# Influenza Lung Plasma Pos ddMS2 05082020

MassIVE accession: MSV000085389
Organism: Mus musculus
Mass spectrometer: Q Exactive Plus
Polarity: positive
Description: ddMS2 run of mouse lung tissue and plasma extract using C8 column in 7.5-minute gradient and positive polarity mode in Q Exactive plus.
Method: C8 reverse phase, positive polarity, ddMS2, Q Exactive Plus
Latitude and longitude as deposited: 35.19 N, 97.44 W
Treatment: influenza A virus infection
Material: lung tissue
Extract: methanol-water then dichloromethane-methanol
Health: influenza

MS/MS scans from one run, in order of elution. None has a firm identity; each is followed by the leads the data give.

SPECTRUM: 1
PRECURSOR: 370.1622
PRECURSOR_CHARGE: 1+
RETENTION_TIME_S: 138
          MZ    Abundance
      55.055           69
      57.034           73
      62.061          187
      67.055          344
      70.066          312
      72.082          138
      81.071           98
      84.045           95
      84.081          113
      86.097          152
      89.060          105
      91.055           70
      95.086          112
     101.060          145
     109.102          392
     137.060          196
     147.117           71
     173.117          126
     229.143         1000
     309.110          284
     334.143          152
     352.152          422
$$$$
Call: A weak lead: LPE 9:1;O, C14H28NO8P, [M+H]+.
Peak formulas, by exact mass: 55.055 C4H7+ | 57.034 C3H5O+ | 62.061 C2H8NO+ | 67.055 C5H7+ | 70.066 C4H8N+ | 72.082 C4H10N+ | 81.071 C6H9+ | 84.045 C4H6NO+ | 84.081 C5H10N+ | 86.097 C5H12N+ | 89.060 C4H9O2+ | 91.055 C7H7+ | 95.086 C7H11+ | 101.060 C5H9O2+ | 109.102 C8H13+ | 137.060 C8H9O2+ | 147.117 C11H15+ | 173.117 C9H17O3+ | 229.143 C12H21O4+ | 334.143 C14H25NO6P+ loss of 2 H2O | 352.152 C14H27NO7P+ loss of H2O

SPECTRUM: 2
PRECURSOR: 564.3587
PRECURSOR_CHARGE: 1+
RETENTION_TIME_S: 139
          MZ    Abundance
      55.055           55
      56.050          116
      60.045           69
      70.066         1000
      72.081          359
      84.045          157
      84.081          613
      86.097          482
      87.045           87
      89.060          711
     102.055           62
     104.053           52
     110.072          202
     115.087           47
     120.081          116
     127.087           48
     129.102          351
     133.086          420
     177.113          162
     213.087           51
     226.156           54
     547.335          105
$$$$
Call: Composition C24H54NO13+; not identified further. Class: Organooxygen compounds. This scan alone may not settle the call.
Peak formulas, by exact mass: 55.055 C4H7+ | 87.045 C4H7O2+ | 89.060 C4H9O2+ | 133.086 C6H13O3+ | 177.113 C8H17O4+ | 547.335 C24H51O13+ loss of NH3

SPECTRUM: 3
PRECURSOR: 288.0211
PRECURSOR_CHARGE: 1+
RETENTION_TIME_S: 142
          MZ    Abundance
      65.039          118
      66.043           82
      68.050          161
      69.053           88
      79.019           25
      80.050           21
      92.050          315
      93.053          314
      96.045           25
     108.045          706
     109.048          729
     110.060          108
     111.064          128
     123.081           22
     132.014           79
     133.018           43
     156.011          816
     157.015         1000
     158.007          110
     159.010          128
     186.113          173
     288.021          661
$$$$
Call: Composition C10H11ClN3O3S+; not identified further.
Peak formulas, by exact mass: 65.039 C5H5+ | 68.050 C4H6N+ | 92.050 C6H6N+ | 108.045 C6H6NO+ | 110.060 C6H8NO+ | 156.011 C6H6NO2S+ | 159.010 C4H5N3O2S+• | 288.021 C10H11ClN3O3S+ precursor

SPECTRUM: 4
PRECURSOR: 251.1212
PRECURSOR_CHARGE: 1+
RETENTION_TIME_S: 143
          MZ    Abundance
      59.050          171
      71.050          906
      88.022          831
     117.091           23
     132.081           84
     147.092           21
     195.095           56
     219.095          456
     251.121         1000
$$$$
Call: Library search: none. Ranked ion formulas (unconfirmed): C13H19N2OS+, score 0.70. Top candidate: [M+H]+ of C13H18N2OS. Under C13H19N2OS+: fragment formulas: 219.095 C12H15N2S+, 195.095 C10H15N2S+, 132.081 C9H10N+, 88.022 C3H6NS+, 71.050 C4H7O+, 59.050 C3H7O+.

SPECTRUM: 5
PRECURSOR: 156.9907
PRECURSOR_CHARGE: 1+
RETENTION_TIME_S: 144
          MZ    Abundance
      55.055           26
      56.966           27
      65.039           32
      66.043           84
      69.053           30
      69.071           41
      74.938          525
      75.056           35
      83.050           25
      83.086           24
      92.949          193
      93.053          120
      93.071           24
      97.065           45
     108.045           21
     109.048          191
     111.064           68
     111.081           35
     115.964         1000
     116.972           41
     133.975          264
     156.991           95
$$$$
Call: Likely inorganic or metal-containing ion.

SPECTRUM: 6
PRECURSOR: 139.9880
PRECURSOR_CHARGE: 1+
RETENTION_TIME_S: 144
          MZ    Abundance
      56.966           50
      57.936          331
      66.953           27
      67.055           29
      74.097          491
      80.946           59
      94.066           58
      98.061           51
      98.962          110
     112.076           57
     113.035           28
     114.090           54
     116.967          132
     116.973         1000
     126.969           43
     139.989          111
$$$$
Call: Likely inorganic or metal-containing ion. This scan alone may not settle the call.

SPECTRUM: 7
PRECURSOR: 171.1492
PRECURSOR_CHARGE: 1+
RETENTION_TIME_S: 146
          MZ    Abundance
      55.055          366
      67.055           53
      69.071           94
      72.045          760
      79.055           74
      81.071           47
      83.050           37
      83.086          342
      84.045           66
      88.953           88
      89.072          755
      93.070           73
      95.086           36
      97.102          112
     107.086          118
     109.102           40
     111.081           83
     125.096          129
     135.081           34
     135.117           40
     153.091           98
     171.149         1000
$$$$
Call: C9H19N2O+; most likely C9H18N2O as [M+H]+. No structure assigned.
Ranked candidates for C9H18N2O [M+H]+: 3-Cyclohexyl-1,1-dimethylurea, CN(C)C(=O)NC1CCCCC1 0.38 | none of these 0.62
Peak formulas, by exact mass: 55.055 C4H7+ | 67.055 C5H7+ | 69.071 C5H9+ | 72.045 C3H6NO+ loss of C6H13N | 79.055 C6H7+ loss of C3H12N2O | 81.071 C6H9+ loss of C3H10N2O | 83.050 C5H7O+ loss of C4H12N2 | 83.086 C6H11+ loss of C3H8N2O | 84.045 C4H6NO+ loss of C5H13N | 89.072 C3H9N2O+ loss of C6H10 | 93.070 C7H9+ loss of C2H10N2O | 95.086 C7H11+ loss of C2H8N2O | 97.102 C7H13+ loss of C2H6N2O | 107.086 C8H11+ loss of CH8N2O | 109.102 C8H13+ loss of CH6N2O | 111.081 C7H11O+ loss of C2H8N2 | 125.096 C8H13O+ loss of CH6N2 | 171.149 C9H19N2O+ precursor

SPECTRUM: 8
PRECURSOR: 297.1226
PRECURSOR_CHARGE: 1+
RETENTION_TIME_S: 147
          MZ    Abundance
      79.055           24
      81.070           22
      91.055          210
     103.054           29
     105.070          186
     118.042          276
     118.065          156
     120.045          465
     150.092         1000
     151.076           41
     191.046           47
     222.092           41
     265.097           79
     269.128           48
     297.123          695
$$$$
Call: C17H17N2O3+; most likely C17H16N2O3 as [M+H]+. No structure assigned.
Peak formulas, by exact mass: 91.055 C7H7+ | 105.070 C8H9+ | 118.042 C8H6O+• | 118.065 C8H8N+ | 120.045 C7H6NO+ | 150.092 C9H12NO+ | 151.076 C9H11O2+ | 191.046 C9H7N2O3+ | 222.092 C15H12NO+ loss of C2H5NO2 | 265.097 C16H13N2O2+ loss of CH4O | 297.123 C17H17N2O3+ precursor

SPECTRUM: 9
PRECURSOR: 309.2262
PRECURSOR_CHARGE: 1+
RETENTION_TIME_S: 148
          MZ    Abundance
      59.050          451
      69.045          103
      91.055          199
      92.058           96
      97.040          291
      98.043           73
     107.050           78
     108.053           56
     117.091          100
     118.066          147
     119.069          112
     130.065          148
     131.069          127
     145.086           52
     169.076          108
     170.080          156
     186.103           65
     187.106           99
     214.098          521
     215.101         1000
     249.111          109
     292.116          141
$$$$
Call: Tentative composition C15H33O6+.

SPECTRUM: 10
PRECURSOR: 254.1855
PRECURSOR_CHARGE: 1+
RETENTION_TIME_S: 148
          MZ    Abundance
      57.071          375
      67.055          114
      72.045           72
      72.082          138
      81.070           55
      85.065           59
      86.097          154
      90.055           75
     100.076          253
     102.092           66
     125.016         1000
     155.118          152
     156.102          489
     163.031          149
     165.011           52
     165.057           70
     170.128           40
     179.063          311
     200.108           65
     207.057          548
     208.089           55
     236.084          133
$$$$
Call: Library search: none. No confident formula. Small ions: 102.092 C5H12NO+, 100.076 C5H10NO+, 90.055 C3H8NO2+, 86.097 C5H12N+, 85.065 C5H9O+, 81.070 C6H9+, 72.082 C4H10N+, 72.045 C3H6NO+, 67.055 C5H7+, 57.071 C4H9+.

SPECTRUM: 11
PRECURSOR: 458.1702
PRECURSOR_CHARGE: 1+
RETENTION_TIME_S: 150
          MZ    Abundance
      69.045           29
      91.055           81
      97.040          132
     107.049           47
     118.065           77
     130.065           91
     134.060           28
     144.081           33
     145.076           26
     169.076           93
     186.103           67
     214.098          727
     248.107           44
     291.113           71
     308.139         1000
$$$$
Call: Tentative composition C26H24N3O5+.
Peak formulas, by exact mass: 91.055 C7H7+ | 97.040 C4H5N2O+ | 107.049 C7H7O+ | 118.065 C8H8N+ | 130.065 C9H8N+ | 169.076 C11H9N2+ | 186.103 C11H12N3+ | 214.098 C12H12N3O+ | 248.107 C17H14NO+ | 308.139 C18H18N3O2+

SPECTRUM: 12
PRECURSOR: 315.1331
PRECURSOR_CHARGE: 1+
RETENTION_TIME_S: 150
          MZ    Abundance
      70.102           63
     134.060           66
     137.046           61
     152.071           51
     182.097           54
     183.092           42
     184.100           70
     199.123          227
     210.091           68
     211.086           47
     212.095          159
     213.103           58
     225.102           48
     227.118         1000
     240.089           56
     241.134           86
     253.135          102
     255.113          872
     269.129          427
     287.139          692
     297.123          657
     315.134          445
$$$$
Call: Tentatively C=CC1=C(C)C(=O)NC1=Cc1[nH]c(C=O)c(CCC(=O)O)c1C or a related isomer (C17H18N2O4, [M+H]+). Class: Tetrapyrroles and derivatives.
Ranked candidates for C17H18N2O4 [M+H]+: C=CC1=C(C)C(=O)NC1=Cc1[nH]c(C=O)c(CCC(=O)O)c1C 0.41 | C=CC1=C(C)C(=Cc2[nH]c(C=O)c(CCC(=O)O)c2C)NC1=O 0.23 | none of these 0.36
Peak formulas, by exact mass: 134.060 C8H8NO+ | 152.071 C8H10NO2+ | 182.097 C13H12N+ | 183.092 C12H11N2+ | 199.123 C13H15N2+ | 210.091 C14H12NO+ | 212.095 C13H12N2O+• | 213.103 C13H13N2O+ | 227.118 C14H15N2O+ loss of C3H4O3 | 241.134 C15H17N2O+ loss of C2H2O3 | 253.135 C16H17N2O+ loss of CH2O3 | 255.113 C15H15N2O2+ loss of C2H4O2 | 269.129 C16H17N2O2+ loss of CH2O2 | 287.139 C16H19N2O3+ loss of CO | 297.123 C17H17N2O3+ loss of H2O | 315.134 C17H19N2O4+ precursor

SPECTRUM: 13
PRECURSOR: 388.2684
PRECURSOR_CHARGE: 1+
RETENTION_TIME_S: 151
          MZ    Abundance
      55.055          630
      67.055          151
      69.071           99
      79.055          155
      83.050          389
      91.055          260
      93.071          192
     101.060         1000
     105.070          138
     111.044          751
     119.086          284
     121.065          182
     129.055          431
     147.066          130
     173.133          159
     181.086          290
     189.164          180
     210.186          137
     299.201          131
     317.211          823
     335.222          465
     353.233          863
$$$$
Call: Tentatively 6-keto-PGF1a, CCCCCC(O)C=CC1C(O)CC(O)C1CC(=O)CCCCC(=O)O (C20H34O6, [M+NH4]+). Class: Fatty Acyls.
Ranked candidates for C20H34O6 [M+NH4]+: 6-keto-PGF1a, CCCCCC(O)C=CC1C(O)CC(O)C1CC(=O)CCCCC(=O)O 0.61 | CCCCCC(O)C=CC1C(O)CC2OC(C(O)CCCC(=O)O)CC21 0.05 | CCCCCC=CCC(O)C=CC(O)C1CC(O)C(CCCC(=O)O)O1 0.04 | none of these 0.30
Peak formulas, by exact mass: 55.055 C4H7+ | 67.055 C5H7+ | 69.071 C5H9+ | 79.055 C6H7+ | 83.050 C5H7O+ | 91.055 C7H7+ | 93.071 C7H9+ | 101.060 C5H9O2+ | 105.070 C8H9+ | 111.044 C6H7O2+ | 119.086 C9H11+ | 121.065 C8H9O+ | 129.055 C6H9O3+ | 147.066 C6H11O4+ | 173.133 C13H17+ | 181.086 C10H13O3+ | 189.164 C14H21+ | 210.186 C13H24NO+ | 299.201 C20H27O2+ loss of H11NO4 | 317.211 C20H29O3+ loss of H9NO3 | 335.222 C20H31O4+ loss of 2 H2O + NH3 | 353.233 C20H33O5+ loss of H2O + NH3

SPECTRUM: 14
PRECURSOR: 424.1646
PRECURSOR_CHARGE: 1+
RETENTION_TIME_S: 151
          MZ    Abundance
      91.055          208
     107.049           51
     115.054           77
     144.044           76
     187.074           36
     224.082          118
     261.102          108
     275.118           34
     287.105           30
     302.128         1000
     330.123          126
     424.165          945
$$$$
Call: Composition C26H22N3O3+; not identified further.

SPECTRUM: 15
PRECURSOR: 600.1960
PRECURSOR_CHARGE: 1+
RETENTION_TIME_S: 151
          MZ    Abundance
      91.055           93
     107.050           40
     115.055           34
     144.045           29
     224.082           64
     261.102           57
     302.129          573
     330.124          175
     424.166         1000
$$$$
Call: Tentatively O=C(O)C1OC(Oc2c(Cc3ccc(O)cc3)nc3c(Cc4ccccc4)nc(-c4ccc(O)cc4)cn23)C(O)C(O)C1O or a related isomer (C32H29N3O9, [M+H]+).
Ranked candidates for C32H29N3O9 [M+H]+: O=C(O)C1OC(Oc2c(Cc3ccc(O)cc3)nc3c(Cc4ccccc4)nc(-c4ccc(O)cc4)cn23)C(O)C(O)C1O 0.39 | none of these 0.61
Peak formulas, by exact mass: 91.055 C7H7+ | 224.082 C13H10N3O+ | 261.102 C17H13N2O+ | 302.129 C19H16N3O+ | 330.124 C20H16N3O2+ | 424.166 C26H22N3O3+

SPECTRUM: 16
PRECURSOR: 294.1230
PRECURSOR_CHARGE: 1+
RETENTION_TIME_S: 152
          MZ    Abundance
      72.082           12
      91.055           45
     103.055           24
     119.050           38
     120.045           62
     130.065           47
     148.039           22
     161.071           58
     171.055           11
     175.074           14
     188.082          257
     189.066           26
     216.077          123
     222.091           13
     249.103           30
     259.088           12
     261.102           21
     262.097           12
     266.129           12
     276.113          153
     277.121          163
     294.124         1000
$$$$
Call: Tentatively 4-(6-benzyl-4-hydroxy-5-iminopyrazin-2-yl)phenol, N=c1c(Cc2ccccc2)nc(-c2ccc(O)cc2)cn1O (C17H15N3O2, [M+H]+).
Ranked candidates for C17H15N3O2 [M+H]+: 4-(6-benzyl-4-hydroxy-5-iminopyrazin-2-yl)phenol, N=c1c(Cc2ccccc2)nc(-c2ccc(O)cc2)cn1O 0.56 | N=c1c(Cc2ccccc2)nc(-c2cccc(O)c2)cn1O (in silico) 0.03 | none of these 0.41
Peak formulas, by exact mass: 91.055 C7H7+ | 103.055 C8H7+ | 119.050 C8H7O+ | 120.045 C7H6NO+ | 130.065 C9H8N+ | 148.039 C8H6NO2+ | 161.071 C9H9N2O+ | 171.055 C10H7N2O+ | 188.082 C10H10N3O+ | 189.066 C10H9N2O2+ | 216.077 C11H10N3O2+ loss of C6H6 | 249.103 C16H13N2O+ loss of CH3NO | 259.088 C17H11N2O+ loss of H2O + NH3 | 266.129 C16H16N3O+ loss of CO | 276.113 C17H14N3O+ loss of H2O | 277.121 C17H15N3O+• | 294.124 C17H16N3O2+ precursor

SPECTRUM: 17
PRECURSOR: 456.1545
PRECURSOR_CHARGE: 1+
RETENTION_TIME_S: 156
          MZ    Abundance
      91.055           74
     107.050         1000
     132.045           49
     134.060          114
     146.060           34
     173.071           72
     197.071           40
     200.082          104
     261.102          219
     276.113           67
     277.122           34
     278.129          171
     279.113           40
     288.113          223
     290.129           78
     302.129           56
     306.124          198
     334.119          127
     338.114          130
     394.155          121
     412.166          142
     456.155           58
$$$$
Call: C26H22N3O5+; most likely C26H21N3O5 as [M+H]+. No structure assigned.
Ranked candidates for C26H21N3O5 [M+H]+: c2-hydroperoxy-coelenterazine, O=C1N2C=C(c3ccc(O)cc3)N=C(Cc3ccccc3)C2=NC1(Cc1ccc(O)cc1)OO 0.27 | coelenterazine dioxetanone, O=C1OOC1(Cc1ccc(O)cc1)Nc1ncc(-c2ccc(O)cc2)nc1Cc1ccccc1 0.25 | none of these 0.48
Peak formulas, by exact mass: 91.055 C7H7+ | 107.050 C7H7O+ | 132.045 C8H6NO+ | 134.060 C8H8NO+ | 173.071 C10H9N2O+ | 200.082 C11H10N3O+ | 261.102 C17H13N2O+ | 276.113 C17H14N3O+ | 278.129 C17H16N3O+ | 288.113 C18H14N3O+ | 290.129 C18H16N3O+ | 306.124 C18H16N3O2+ | 334.119 C19H16N3O3+ | 338.114 C18H16N3O4+ | 394.155 C25H20N3O2+ loss of CH2O3 | 412.166 C25H22N3O3+ loss of CO2 | 456.155 C26H22N3O5+ precursor

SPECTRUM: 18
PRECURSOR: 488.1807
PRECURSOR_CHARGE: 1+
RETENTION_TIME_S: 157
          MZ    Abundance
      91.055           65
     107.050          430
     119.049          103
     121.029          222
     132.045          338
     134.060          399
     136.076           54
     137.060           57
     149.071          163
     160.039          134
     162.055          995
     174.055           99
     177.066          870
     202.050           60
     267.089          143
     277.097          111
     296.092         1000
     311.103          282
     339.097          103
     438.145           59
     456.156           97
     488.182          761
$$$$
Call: C27H26N3O6+; most likely C27H25N3O6 as [M+H]+. No structure assigned. This scan alone may not settle the call.
Peak formulas, by exact mass: 91.055 C7H7+ | 107.050 C7H7O+ | 119.049 C8H7O+ | 121.029 C7H5O2+ | 132.045 C8H6NO+ | 134.060 C8H8NO+ | 136.076 C8H10NO+ | 137.060 C8H9O2+ | 149.071 C8H9N2O+ | 160.039 C9H6NO2+ | 162.055 C9H8NO2+ | 174.055 C10H8NO2+ | 177.066 C9H9N2O2+ | 202.050 C11H8NO3+ | 267.089 C16H13NO3+• | 296.092 C17H14NO4+ | 311.103 C17H15N2O4+ | 456.156 C26H22N3O5+ loss of CH4O | 488.182 C27H26N3O6+ precursor

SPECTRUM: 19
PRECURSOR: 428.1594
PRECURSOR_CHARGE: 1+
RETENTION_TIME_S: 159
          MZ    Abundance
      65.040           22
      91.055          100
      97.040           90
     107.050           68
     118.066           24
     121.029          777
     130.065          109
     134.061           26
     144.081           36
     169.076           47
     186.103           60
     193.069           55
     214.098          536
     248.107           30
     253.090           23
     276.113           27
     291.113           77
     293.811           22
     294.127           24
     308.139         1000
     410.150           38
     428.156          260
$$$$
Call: C25H22N3O4+; most likely C25H21N3O4 as [M+H]+. No structure assigned.
Peak formulas, by exact mass: 91.055 C7H7+ | 97.040 C4H5N2O+ | 107.050 C7H7O+ | 121.029 C7H5O2+ | 130.065 C9H8N+ | 169.076 C11H9N2+ | 186.103 C11H12N3+ | 214.098 C12H12N3O+ | 291.113 C18H15N2O2+ | 308.139 C18H18N3O2+

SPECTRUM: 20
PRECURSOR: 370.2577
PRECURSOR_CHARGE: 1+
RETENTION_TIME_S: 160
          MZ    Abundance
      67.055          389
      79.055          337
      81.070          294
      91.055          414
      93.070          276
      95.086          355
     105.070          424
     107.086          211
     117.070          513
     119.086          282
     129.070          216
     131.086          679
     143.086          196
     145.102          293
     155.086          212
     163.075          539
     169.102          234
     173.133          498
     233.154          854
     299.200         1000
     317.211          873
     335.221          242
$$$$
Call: Likely Prostaglandin E2, CCCCCC(O)C=CC1C(O)CC(=O)C1CC=CCCCC(=O)O or a close isomer (C20H32O5, [M+NH4]+). Class: Fatty Acyls.
Ranked candidates for C20H32O5 [M+NH4]+: Prostaglandin E2, CCCCCC(O)C=CC1C(O)CC(=O)C1CC=CCCCC(=O)O 0.34 | PGI2, CCCCCC(O)C=CC1C(O)CC2OC(=CCCCC(=O)O)CC21 0.06 | CCCCCC=CCC(O)C=CC1C(=O)CC(O)C1CCCC(=O)O 0.06 | CCCCC(O)CC=CC1C(O)CC(=O)C1CC=CCCCC(=O)O 0.04 | CCCCCC(O)C=CC1C(O)CC2OCC(=CCCCC(=O)O)C21 0.03 | none of these 0.47
Peak formulas, by exact mass: 67.055 C5H7+ | 79.055 C6H7+ | 81.070 C6H9+ | 91.055 C7H7+ | 93.070 C7H9+ | 95.086 C7H11+ | 105.070 C8H9+ | 107.086 C8H11+ | 117.070 C9H9+ | 119.086 C9H11+ | 129.070 C10H9+ | 131.086 C10H11+ | 143.086 C11H11+ | 145.102 C11H13+ | 155.086 C12H11+ | 163.075 C10H11O2+ | 169.102 C13H13+ | 173.133 C13H17+ | 299.200 C20H27O2+ loss of H9NO3 | 317.211 C20H29O3+ loss of 2 H2O + NH3

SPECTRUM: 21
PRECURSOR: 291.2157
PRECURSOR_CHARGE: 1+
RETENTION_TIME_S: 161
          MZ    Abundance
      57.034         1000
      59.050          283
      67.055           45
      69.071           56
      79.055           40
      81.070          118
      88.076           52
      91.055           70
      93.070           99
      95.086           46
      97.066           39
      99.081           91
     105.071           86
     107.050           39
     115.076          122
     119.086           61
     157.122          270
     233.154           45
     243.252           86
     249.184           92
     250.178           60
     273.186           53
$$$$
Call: C15H31O5+; most likely C15H30O5 as [M+H]+. No structure assigned.
Ranked candidates for C15H30O5 [M+H]+: C=CCOCC(C)OCC(C)OCC(C)OCC(C)O 0.38 | 2-[2-[2-(2-prop-2-enoxypropoxy)propoxy]propoxy]propan-1-ol, C=CCOC(C)COC(C)COC(C)COC(C)CO 0.23 | C=CCOCC(CC)(CO)COCC(CC)(CO)CO 0.03 | none of these 0.36
Peak formulas, by exact mass: 57.034 C3H5O+ | 59.050 C3H7O+ | 67.055 C5H7+ | 69.071 C5H9+ | 79.055 C6H7+ | 81.070 C6H9+ | 91.055 C7H7+ | 93.070 C7H9+ | 95.086 C7H11+ | 99.081 C6H11O+ | 105.071 C8H9+ | 115.076 C6H11O2+ | 119.086 C9H11+ | 157.122 C9H17O2+

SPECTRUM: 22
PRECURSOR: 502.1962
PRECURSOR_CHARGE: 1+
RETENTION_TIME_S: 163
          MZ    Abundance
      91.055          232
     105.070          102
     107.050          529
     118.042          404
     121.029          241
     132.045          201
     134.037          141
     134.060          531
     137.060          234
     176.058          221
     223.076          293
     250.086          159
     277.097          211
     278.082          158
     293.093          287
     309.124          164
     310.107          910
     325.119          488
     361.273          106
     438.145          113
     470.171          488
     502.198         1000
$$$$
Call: C28H28N3O6+; most likely C28H27N3O6 as [M+H]+. No structure assigned. This scan alone may not settle the call.
Peak formulas, by exact mass: 91.055 C7H7+ | 105.070 C8H9+ | 107.050 C7H7O+ | 118.042 C8H6O+• | 121.029 C7H5O2+ | 132.045 C8H6NO+ | 134.037 C8H6O2+• | 134.060 C8H8NO+ | 137.060 C8H9O2+ | 176.058 C9H8N2O2+• | 223.076 C15H11O2+ | 250.086 C16H12NO2+ | 277.097 C17H13N2O2+ | 278.082 C17H12NO3+ | 293.093 C17H13N2O3+ | 309.124 C18H17N2O3+ | 310.107 C18H16NO4+ | 325.119 C18H17N2O4+ | 438.145 C26H20N3O4+ loss of C2H8O2 | 470.171 C27H24N3O5+ loss of CH4O | 502.198 C28H28N3O6+ precursor
